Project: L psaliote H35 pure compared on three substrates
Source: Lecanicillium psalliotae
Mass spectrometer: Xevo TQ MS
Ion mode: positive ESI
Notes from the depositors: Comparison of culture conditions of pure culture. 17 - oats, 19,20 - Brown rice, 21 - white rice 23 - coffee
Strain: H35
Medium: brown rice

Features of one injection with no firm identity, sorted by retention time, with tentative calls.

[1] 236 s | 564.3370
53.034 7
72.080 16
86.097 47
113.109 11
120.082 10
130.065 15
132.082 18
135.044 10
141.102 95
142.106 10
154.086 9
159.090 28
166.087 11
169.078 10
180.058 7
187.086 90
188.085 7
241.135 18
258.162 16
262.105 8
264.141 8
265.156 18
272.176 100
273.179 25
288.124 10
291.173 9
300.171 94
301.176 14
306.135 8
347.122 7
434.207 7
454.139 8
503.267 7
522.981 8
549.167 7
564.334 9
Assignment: By mass alone: 132.082 C9H10N+, 130.065 C9H8N+, 86.097 C5H12N+, 72.080 C4H10N+.

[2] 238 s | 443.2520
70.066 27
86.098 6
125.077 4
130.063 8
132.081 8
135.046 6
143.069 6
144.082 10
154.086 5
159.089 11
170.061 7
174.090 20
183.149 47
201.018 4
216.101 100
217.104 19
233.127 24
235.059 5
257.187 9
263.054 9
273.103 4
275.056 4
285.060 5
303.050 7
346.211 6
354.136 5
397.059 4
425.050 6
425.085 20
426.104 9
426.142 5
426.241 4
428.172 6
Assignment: By mass alone: 132.081 C9H10N+, 70.066 C4H8N+.

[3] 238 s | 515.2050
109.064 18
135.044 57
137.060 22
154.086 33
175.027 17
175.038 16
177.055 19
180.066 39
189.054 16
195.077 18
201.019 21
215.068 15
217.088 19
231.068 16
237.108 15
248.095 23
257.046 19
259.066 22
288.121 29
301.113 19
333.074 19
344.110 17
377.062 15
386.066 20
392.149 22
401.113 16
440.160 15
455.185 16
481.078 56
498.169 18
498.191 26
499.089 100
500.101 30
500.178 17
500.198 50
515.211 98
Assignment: Precursor loses C2H4O2 to 455.185. By mass alone: 137.060 C8H9O2+.

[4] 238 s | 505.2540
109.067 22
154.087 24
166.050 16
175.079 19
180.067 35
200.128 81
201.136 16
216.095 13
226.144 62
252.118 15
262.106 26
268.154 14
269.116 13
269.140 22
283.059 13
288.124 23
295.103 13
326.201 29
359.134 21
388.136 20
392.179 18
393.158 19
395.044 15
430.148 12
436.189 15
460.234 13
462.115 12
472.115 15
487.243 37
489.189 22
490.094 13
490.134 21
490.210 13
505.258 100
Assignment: Precursor loses H2O to 487.243. By mass alone: 154.087 C8H12NO2+.

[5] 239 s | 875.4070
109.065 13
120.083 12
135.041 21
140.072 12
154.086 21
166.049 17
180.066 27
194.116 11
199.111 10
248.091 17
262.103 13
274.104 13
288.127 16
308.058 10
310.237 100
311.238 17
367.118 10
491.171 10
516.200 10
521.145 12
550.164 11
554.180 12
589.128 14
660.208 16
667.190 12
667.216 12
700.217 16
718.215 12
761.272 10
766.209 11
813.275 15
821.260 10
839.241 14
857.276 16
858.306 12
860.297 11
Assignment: By mass alone: 140.072 C7H10NO2+, 109.065 C7H9O+.

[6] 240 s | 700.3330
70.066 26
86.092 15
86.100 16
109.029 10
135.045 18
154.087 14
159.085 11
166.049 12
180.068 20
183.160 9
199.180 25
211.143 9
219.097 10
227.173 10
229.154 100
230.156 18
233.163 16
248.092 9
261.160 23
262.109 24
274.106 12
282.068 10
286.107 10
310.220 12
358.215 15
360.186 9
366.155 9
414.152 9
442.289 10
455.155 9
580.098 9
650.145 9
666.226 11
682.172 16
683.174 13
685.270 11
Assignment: By mass alone: 154.087 C8H12NO2+, 109.029 C6H5O2+.

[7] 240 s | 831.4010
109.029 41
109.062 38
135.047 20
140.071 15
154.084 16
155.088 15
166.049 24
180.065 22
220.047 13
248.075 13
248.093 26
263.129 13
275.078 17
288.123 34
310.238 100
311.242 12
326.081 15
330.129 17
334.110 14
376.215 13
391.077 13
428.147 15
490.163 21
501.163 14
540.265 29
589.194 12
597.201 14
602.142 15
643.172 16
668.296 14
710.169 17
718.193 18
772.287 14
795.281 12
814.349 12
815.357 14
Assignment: By mass alone: 140.071 C7H10NO2+, 109.029 C6H5O2+.

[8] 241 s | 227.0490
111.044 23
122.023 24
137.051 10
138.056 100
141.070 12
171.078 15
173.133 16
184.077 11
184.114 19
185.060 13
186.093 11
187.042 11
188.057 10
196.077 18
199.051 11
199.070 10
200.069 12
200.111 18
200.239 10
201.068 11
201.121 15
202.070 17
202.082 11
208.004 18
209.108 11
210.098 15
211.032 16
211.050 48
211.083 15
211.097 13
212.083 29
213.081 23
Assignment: Best ion formula, uncertain: C9H11N2O3S+.
